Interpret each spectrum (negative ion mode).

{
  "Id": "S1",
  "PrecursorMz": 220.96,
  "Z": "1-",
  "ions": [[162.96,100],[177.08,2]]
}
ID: The ion is C8H5Cl2O3-. The selected precursor is its M+2 isotope peak. It comes off at 2377 s. CE 35.

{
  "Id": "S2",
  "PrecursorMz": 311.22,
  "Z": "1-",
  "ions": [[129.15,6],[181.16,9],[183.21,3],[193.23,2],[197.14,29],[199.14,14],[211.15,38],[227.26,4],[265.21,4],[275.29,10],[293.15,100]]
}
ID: Ion formula probably C18H31O4-. A better scan would help confirm this. It comes off at 2383 s. CE 35.

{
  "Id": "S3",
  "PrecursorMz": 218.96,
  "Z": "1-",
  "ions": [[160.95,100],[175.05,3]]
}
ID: The ion is C8H5Cl2O3-. A better scan would help confirm this. It comes off at 2376 s. CE 35.

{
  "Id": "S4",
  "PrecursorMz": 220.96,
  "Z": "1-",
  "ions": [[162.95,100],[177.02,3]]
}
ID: The ion is C8H5Cl2O3-. The selected precursor is its M+2 isotope peak. It comes off at 2375 s. CE 35.

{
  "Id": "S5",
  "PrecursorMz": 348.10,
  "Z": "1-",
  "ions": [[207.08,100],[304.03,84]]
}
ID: Ion formula probably C16H18N3O4S-. A better scan would help confirm this. It comes off at 2378 s. CE 35.

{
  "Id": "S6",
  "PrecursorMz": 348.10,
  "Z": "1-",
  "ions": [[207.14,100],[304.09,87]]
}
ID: Ion formula probably C16H18N3O4S-. A better scan would help confirm this. It comes off at 2379 s. CE 35.

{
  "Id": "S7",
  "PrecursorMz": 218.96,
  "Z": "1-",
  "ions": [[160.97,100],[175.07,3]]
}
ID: The ion is C8H5Cl2O3-. A better scan would help confirm this. It comes off at 2381 s. CE 35.

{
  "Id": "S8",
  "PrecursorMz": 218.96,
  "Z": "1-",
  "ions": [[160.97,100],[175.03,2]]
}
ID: Ion formula probably C8H5Cl2O3-. It comes off at 2379 s. CE 35.

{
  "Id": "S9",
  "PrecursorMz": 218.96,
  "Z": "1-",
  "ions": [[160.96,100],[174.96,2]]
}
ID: Tentatively 2,4-Dichlorophenoxyacetic acid, O=C(O)COc1ccc(Cl)cc1Cl (C8H6Cl2O3, [M-H]-). It comes off at 2378 s. CE 35.

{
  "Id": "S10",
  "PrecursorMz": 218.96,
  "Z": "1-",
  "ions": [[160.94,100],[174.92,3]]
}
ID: The ion is C8H5Cl2O3-. A better scan would help confirm this. It comes off at 2372 s. CE 35.

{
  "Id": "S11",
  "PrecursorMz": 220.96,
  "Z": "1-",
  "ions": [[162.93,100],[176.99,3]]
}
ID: The ion is C8H5Cl2O3-. The selected precursor is its M+2 isotope peak. It comes off at 2378 s. CE 35.

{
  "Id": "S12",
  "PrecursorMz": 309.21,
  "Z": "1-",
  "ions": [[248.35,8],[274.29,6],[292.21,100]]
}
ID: Ion formula probably C18H29O4-. A better scan would help confirm this. It comes off at 2373 s. CE 35.

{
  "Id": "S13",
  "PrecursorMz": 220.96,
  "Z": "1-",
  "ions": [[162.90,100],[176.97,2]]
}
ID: Ion formula probably C8H5Cl2O3-. The selected precursor is its M+2 isotope peak. It comes off at 2373 s. CE 35.

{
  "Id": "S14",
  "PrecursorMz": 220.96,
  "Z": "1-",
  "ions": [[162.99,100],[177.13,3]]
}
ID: Ion formula probably C8H5Cl2O3-. The selected precursor is its M+2 isotope peak. It comes off at 2382 s. CE 35.

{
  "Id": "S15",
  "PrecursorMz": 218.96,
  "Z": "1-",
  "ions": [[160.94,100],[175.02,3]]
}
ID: The ion is C8H5Cl2O3-. A better scan would help confirm this. It comes off at 2374 s. CE 35.

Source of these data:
Listed for the study as a whole: Jatropha curcas, blank sample
Acquired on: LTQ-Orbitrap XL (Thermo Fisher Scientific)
Sample metadata: dev stage: stage 1 (female flower-buds); organism: Jatropha curcas; tissue: fruit; isolate: KDRI2022_SE15_JC0001
Project: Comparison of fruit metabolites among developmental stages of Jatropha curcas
